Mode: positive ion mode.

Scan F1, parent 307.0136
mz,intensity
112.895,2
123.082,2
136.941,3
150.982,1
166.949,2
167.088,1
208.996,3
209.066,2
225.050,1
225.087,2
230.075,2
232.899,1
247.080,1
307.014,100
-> No annotation. It comes off at 0.4 min.

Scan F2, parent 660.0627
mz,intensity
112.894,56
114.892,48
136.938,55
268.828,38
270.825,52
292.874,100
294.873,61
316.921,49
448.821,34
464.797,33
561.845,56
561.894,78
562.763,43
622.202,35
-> Reads as inorganic or metal-containing ion. Confidence 0.65. It comes off at 0.4 min.

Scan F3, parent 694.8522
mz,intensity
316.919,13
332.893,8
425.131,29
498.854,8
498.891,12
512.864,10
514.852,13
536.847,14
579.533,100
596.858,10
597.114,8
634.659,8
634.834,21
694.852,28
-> Reads as inorganic or metal-containing ion. Confidence 0.65. It comes off at 0.5 min.

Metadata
Sample: method: positive mode QTOF; run type: pooled QC
Title: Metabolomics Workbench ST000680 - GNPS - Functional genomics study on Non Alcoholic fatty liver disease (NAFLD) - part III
